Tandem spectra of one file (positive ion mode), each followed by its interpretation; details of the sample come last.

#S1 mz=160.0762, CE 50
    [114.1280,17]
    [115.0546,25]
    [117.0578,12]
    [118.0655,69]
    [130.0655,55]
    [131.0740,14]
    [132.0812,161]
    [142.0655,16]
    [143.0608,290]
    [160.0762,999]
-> Likely formula C10H9NO ([M+H]+, ion C10H10NO+).

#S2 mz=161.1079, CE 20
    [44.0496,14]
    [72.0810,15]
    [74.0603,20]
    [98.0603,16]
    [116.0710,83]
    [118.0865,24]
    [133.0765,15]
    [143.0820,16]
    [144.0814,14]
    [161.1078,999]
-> Likely formula C10H12N2 ([M+H]+, ion C10H13N2+).

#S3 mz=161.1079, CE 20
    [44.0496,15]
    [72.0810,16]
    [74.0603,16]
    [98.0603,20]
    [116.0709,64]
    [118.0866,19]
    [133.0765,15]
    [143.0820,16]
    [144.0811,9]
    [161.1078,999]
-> Best ion formula, uncertain: C10H13N2+. A better scan would help confirm this.

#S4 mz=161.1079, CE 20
    [44.0496,7] = C2H6N+
    [70.0654,6] = C4H8N+ (loss of C6H5N)
    [81.0450,8] = C4H5N2+ (loss of C6H8)
    [87.0318,14]
    [98.0603,7]
    [116.0711,21]
    [120.0811,6] = C8H10N+ (loss of C2H3N)
    [133.0763,8] = C8H9N2+ (loss of C2H4)
    [134.0969,20] = C9H12N+ (loss of HCN)
    [161.1078,999] = C10H13N2+ (precursor)
-> Likely formula C10H12N2 ([M+H]+, ion C10H13N2+). Confidence 0.84.
Ranked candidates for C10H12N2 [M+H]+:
  3-isocyano-2,4,6-trimethylaniline, [C-]#[N+]c1c(C)cc(C)c(N)c1C: 0.10
  2-methyl-4,5,6,7-tetrahydro-1H-indole-4-carbonitrile, Cc1cc2c([nH]1)CCCC2C#N: 0.06
  (4-methyl-2,3-dihydroindol-1-yl)methanimine, Cc1cccc2c1CCN2C=N: 0.04
  not listed: 0.80

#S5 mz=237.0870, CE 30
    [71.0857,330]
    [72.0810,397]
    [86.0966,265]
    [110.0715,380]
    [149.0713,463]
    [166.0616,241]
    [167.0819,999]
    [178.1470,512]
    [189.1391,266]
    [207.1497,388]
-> The ion is C11H13N2O4+. A better scan would help confirm this.

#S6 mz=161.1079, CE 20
    [44.0497,6] = C2H6N+
    [70.0654,8] = C4H8N+ (loss of C6H5N)
    [84.0810,5] = C5H10N+ (loss of C5H3N)
    [87.0317,12]
    [116.0710,30]
    [133.0765,6] = C8H9N2+ (loss of C2H4)
    [134.0968,22] = C9H12N+ (loss of HCN)
    [143.0818,8]
    [144.0813,6] = C10H10N+ (loss of NH3)
    [161.1078,999] = C10H13N2+ (precursor)
-> Likely formula C10H12N2 ([M+H]+, ion C10H13N2+). Confidence 0.81.
Ranked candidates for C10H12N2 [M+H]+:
  Anatabine, C1=CCC(c2cccnc2)NC1: 0.18
  Tryptamine, NCCc1c[nH]c2ccccc12: 0.08
  3,12-diazatricyclo[7.2.1.02,7]dodeca-2(7),3,5-triene, c1cnc2c(c1)CC1CCC2N1: 0.06
  4-methyl-4,5-dihydro-1H-1,3-benzodiazepine, CC1Cc2ccccc2NC=N1: 0.04
  not listed: 0.64

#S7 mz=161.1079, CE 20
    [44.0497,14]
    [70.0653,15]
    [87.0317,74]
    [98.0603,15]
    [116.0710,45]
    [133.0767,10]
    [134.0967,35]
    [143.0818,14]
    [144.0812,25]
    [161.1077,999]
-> Likely formula C10H12N2 ([M+H]+, ion C10H13N2+).

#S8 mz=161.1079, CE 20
    [70.0653,13] = C4H8N+ (loss of C6H5N)
    [72.0810,7] = C4H10N+ (loss of C6H3N)
    [81.0450,8] = C4H5N2+ (loss of C6H8)
    [87.0317,46]
    [116.0708,34]
    [133.0764,11] = C8H9N2+ (loss of C2H4)
    [134.0967,57] = C9H12N+ (loss of HCN)
    [143.0817,8]
    [144.0812,13] = C10H10N+ (loss of NH3)
    [161.1077,999] = C10H13N2+ (precursor)
-> Likely formula C10H12N2 ([M+H]+, ion C10H13N2+). Confidence 0.78.
Ranked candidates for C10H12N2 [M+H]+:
  6,12-diazatricyclo[7.2.1.02,7]dodeca-2(7),3,5-triene, c1cnc2c(c1)C1CCC(C2)N1: 0.10
  Anatabine, C1=CCC(c2cccnc2)NC1: 0.05
  not listed: 0.85

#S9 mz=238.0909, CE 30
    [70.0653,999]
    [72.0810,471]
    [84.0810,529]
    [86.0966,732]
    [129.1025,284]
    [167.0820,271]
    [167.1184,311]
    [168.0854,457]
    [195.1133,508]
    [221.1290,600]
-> By mass alone: 167.1184 C9H15N2O+, 86.0966 C5H12N+, 84.0810 C5H10N+, 72.0810 C4H10N+, 70.0653 C4H8N+. Commonly read as 86.0966 (leucine or isoleucine immonium), 84.0810 (lysine or pipecolate immonium), 70.0653 (proline immonium), though other structures fit. Formula: undetermined. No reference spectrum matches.

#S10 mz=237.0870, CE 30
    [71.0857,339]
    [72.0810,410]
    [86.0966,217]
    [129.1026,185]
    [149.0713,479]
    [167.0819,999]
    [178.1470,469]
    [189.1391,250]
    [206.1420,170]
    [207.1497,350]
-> Best ion formula, uncertain: C11H13N2O4+. A better scan would help confirm this.

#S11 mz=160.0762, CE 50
    [114.1281,17]
    [115.0546,28] = C9H7+ (loss of CH3NO)
    [117.0577,13]
    [118.0654,42] = C8H8N+ (loss of C2H2O)
    [130.0655,55] = C9H8N+ (loss of CH2O)
    [131.0739,14]
    [132.0812,168] = C9H10N+ (loss of CO)
    [142.0654,17] = C10H8N+ (loss of H2O)
    [143.0608,145]
    [160.0762,999] = C10H10NO+ (precursor)
-> [M+H]+ of C10H9NO; best candidate, uncertain: Indole-3-acetaldehyde, O=CCc1c[nH]c2ccccc12. Confidence 0.54.
Ranked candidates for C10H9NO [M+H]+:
  Indole-3-acetaldehyde, O=CCc1c[nH]c2ccccc12: 0.54
  not listed: 0.46

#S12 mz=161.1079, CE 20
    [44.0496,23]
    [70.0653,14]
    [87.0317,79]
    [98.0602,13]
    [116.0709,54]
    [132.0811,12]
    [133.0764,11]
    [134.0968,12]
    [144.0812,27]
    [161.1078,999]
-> Likely formula C10H12N2 ([M+H]+, ion C10H13N2+).

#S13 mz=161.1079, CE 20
    [81.0450,6] = C4H5N2+ (loss of C6H8)
    [87.0317,15]
    [116.0710,18]
    [134.0969,41] = C9H12N+ (loss of HCN)
    [144.0815,5] = C10H10N+ (loss of NH3)
    [161.1078,999] = C10H13N2+ (precursor)
-> Likely formula C10H12N2 ([M+H]+, ion C10H13N2+). Confidence 0.89.
Ranked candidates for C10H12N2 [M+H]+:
  3-isocyano-2,4,6-trimethylaniline, [C-]#[N+]c1c(C)cc(C)c(N)c1C: 0.11
  2-methyl-4,5,6,7-tetrahydro-1H-indole-4-carbonitrile, Cc1cc2c([nH]1)CCCC2C#N: 0.06
  (4-methyl-2,3-dihydroindol-1-yl)methanimine, Cc1cccc2c1CCN2C=N: 0.04
  not listed: 0.79

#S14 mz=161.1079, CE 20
    [44.0496,21] = C2H6N+
    [70.0654,14] = C4H8N+ (loss of C6H5N)
    [72.0810,8] = C4H10N+ (loss of C6H3N)
    [81.0449,8] = C4H5N2+ (loss of C6H8)
    [84.0811,15] = C5H10N+ (loss of C5H3N)
    [116.0711,36]
    [133.0767,15] = C8H9N2+ (loss of C2H4)
    [134.0970,9] = C9H12N+ (loss of HCN)
    [144.0815,10] = C10H10N+ (loss of NH3)
    [161.1078,999] = C10H13N2+ (precursor)
-> Likely formula C10H12N2 ([M+H]+, ion C10H13N2+). A better scan would help confirm this. Confidence 0.78.
Ranked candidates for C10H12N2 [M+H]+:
  Anatabine, C1=CCC(c2cccnc2)NC1: 0.15
  Tryptamine, NCCc1c[nH]c2ccccc12: 0.07
  3,12-diazatricyclo[7.2.1.02,7]dodeca-2(7),3,5-triene, c1cnc2c(c1)CC1CCC2N1: 0.05
  4-methyl-4,5-dihydro-1H-1,3-benzodiazepine, CC1Cc2ccccc2NC=N1: 0.03
  not listed: 0.70

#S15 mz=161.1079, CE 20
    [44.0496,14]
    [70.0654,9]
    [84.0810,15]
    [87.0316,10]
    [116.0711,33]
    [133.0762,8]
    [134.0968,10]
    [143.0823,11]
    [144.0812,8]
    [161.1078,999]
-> Likely formula C10H12N2 ([M+H]+, ion C10H13N2+).

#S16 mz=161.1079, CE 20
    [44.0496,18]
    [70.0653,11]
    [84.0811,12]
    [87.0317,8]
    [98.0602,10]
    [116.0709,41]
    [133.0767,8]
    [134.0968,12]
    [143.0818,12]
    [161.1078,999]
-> Likely formula C10H12N2 ([M+H]+, ion C10H13N2+).

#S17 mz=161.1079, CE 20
    [70.0654,7] = C4H8N+ (loss of C6H5N)
    [81.0451,6] = C4H5N2+ (loss of C6H8)
    [84.0809,5] = C5H10N+ (loss of C5H3N)
    [87.0317,22]
    [116.0709,20]
    [133.0764,5] = C8H9N2+ (loss of C2H4)
    [134.0968,53] = C9H12N+ (loss of HCN)
    [143.0820,5]
    [144.0812,10] = C10H10N+ (loss of NH3)
    [161.1078,999] = C10H13N2+ (precursor)
-> Likely formula C10H12N2 ([M+H]+, ion C10H13N2+). Confidence 0.80.
Ranked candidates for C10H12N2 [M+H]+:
  Anatabine, C1=CCC(c2cccnc2)NC1: 0.17
  Tryptamine, NCCc1c[nH]c2ccccc12: 0.08
  3,12-diazatricyclo[7.2.1.02,7]dodeca-2(7),3,5-triene, c1cnc2c(c1)CC1CCC2N1: 0.06
  4-methyl-4,5-dihydro-1H-1,3-benzodiazepine, CC1Cc2ccccc2NC=N1: 0.04
  not listed: 0.65

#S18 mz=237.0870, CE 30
    [72.0810,353]
    [86.0967,250]
    [110.0716,380]
    [120.0812,746] = C8H10N+
    [149.0714,238] = C8H9N2O+ (loss of C3H4O3)
    [166.0619,276] = C9H10O3+•
    [166.0868,999] = C9H12NO2+ (loss of C2HNO2)
    [167.0821,495] = C8H11N2O2+ (loss of C3H2O2)
    [178.1471,239]
    [194.1378,358]
-> [M+H]+ of C11H12N2O4; best candidate, uncertain: Formylkynurenine, NC(CC(=O)c1ccccc1NC=O)C(=O)O. A better scan would help confirm this. Confidence 0.53.
Ranked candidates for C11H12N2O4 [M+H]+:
  Formylkynurenine, NC(CC(=O)c1ccccc1NC=O)C(=O)O: 0.53
  4-(2-aminophenyl)-2-formamido-4-oxobutanoic acid, Nc1ccccc1C(=O)CC(NC=O)C(=O)O: 0.11
  not listed: 0.36

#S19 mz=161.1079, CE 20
    [44.0497,15] = C2H6N+
    [81.0450,7] = C4H5N2+ (loss of C6H8)
    [84.0811,10] = C5H10N+ (loss of C5H3N)
    [87.0320,7]
    [98.0604,7]
    [116.0710,34]
    [133.0763,8] = C8H9N2+ (loss of C2H4)
    [134.0971,15] = C9H12N+ (loss of HCN)
    [143.0819,8]
    [161.1078,999] = C10H13N2+ (precursor)
-> Likely formula C10H12N2 ([M+H]+, ion C10H13N2+). Confidence 0.72.

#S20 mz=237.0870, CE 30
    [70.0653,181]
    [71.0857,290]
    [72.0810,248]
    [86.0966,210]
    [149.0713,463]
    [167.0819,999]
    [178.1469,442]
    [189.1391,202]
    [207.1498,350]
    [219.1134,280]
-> Best ion formula, uncertain: C11H13N2O4+. A better scan would help confirm this.

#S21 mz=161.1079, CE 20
    [70.0654,6] = C4H8N+ (loss of C6H5N)
    [81.0450,5] = C4H5N2+ (loss of C6H8)
    [87.0318,14]
    [116.0709,17]
    [133.0764,7] = C8H9N2+ (loss of C2H4)
    [134.0969,32] = C9H12N+ (loss of HCN)
    [144.0816,5] = C10H10N+ (loss of NH3)
    [161.1078,999] = C10H13N2+ (precursor)
-> Likely formula C10H12N2 ([M+H]+, ion C10H13N2+). Confidence 0.88.
Ranked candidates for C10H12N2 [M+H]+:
  3-isocyano-2,4,6-trimethylaniline, [C-]#[N+]c1c(C)cc(C)c(N)c1C: 0.11
  2-methyl-4,5,6,7-tetrahydro-1H-indole-4-carbonitrile, Cc1cc2c([nH]1)CCCC2C#N: 0.06
  (4-methyl-2,3-dihydroindol-1-yl)methanimine, Cc1cccc2c1CCN2C=N: 0.04
  not listed: 0.79

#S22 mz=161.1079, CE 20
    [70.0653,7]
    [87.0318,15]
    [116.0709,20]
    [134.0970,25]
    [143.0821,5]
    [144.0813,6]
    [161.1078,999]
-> Likely formula C10H12N2 ([M+H]+, ion C10H13N2+).

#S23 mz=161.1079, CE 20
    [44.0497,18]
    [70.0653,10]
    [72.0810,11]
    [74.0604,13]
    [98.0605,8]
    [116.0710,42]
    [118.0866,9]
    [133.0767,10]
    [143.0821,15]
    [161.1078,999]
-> Likely formula C10H12N2 ([M+H]+, ion C10H13N2+).

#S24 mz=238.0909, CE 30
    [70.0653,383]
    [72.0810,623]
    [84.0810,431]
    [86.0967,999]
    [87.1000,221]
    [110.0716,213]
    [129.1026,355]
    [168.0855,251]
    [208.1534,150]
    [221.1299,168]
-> By mass alone: 110.0716 C5H8N3+, 86.0967 C5H12N+, 84.0810 C5H10N+, 72.0810 C4H10N+, 70.0653 C4H8N+. Commonly read as 110.0716 (histidine immonium), 86.0967 (leucine or isoleucine immonium), 84.0810 (lysine or pipecolate immonium), though other structures fit. Formula: undetermined. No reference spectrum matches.

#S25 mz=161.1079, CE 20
    [44.0496,11] = C2H6N+
    [70.0655,7] = C4H8N+ (loss of C6H5N)
    [84.0810,7] = C5H10N+ (loss of C5H3N)
    [87.0318,7]
    [98.0602,6]
    [116.0708,32]
    [133.0766,7] = C8H9N2+ (loss of C2H4)
    [134.0967,15] = C9H12N+ (loss of HCN)
    [143.0818,8]
    [161.1077,999] = C10H13N2+ (precursor)
-> Likely formula C10H12N2 ([M+H]+, ion C10H13N2+). Confidence 0.80.
Ranked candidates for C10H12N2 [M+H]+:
  Anatabine, C1=CCC(c2cccnc2)NC1: 0.17
  Tryptamine, NCCc1c[nH]c2ccccc12: 0.08
  3,12-diazatricyclo[7.2.1.02,7]dodeca-2(7),3,5-triene, c1cnc2c(c1)CC1CCC2N1: 0.06
  4-methyl-4,5-dihydro-1H-1,3-benzodiazepine, CC1Cc2ccccc2NC=N1: 0.04
  not listed: 0.65

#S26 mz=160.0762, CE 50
    [114.1281,15]
    [115.0545,24] = C9H7+ (loss of CH3NO)
    [117.0577,11]
    [118.0655,59] = C8H8N+ (loss of C2H2O)
    [130.0655,59] = C9H8N+ (loss of CH2O)
    [131.0740,9]
    [132.0812,165] = C9H10N+ (loss of CO)
    [142.0655,16] = C10H8N+ (loss of H2O)
    [143.0608,227]
    [160.0762,999] = C10H10NO+ (precursor)
-> The ion is C10H10NO+. Confidence 1.00.

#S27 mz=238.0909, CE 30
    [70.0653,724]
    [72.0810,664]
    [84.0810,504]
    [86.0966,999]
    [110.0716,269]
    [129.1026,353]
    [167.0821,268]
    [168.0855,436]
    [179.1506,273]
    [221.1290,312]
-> By mass alone: 110.0716 C5H8N3+, 86.0966 C5H12N+, 84.0810 C5H10N+, 72.0810 C4H10N+, 70.0653 C4H8N+. Commonly read as 110.0716 (histidine immonium), 86.0966 (leucine or isoleucine immonium), 84.0810 (lysine or pipecolate immonium), though other structures fit. Formula: undetermined. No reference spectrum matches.

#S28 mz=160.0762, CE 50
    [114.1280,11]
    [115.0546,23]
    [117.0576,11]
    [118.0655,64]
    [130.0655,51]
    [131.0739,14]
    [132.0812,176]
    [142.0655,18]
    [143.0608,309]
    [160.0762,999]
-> Likely formula C10H9NO ([M+H]+, ion C10H10NO+).

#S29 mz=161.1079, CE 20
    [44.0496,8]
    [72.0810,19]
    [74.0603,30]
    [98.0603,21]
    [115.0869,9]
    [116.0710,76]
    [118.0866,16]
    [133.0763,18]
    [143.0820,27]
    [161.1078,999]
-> Best ion formula, uncertain: C10H13N2+. A better scan would help confirm this.

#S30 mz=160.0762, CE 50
    [114.1281,15]
    [115.0546,19] = C9H7+ (loss of CH3NO)
    [117.0577,13]
    [118.0655,54] = C8H8N+ (loss of C2H2O)
    [130.0655,54] = C9H8N+ (loss of CH2O)
    [131.0741,10]
    [132.0812,172] = C9H10N+ (loss of CO)
    [142.0656,16] = C10H8N+ (loss of H2O)
    [143.0608,267]
    [160.0762,999] = C10H10NO+ (precursor)
-> Likely formula C10H9NO ([M+H]+, ion C10H10NO+). Confidence 0.94.
Ranked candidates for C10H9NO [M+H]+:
  Indole-3-acetaldehyde, O=CCc1c[nH]c2ccccc12: 0.46
  not listed: 0.54

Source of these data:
Organism or sample type: Bacteroides uniformis
Mass spectrometer: Thermo Orbitrap Exploris 480
Preparation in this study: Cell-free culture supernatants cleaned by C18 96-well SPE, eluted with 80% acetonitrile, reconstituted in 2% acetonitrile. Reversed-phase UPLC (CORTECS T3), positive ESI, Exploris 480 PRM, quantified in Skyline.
Medium: tryptic soy broth
Strain: strain A1
Material: culture supernatant
Sample: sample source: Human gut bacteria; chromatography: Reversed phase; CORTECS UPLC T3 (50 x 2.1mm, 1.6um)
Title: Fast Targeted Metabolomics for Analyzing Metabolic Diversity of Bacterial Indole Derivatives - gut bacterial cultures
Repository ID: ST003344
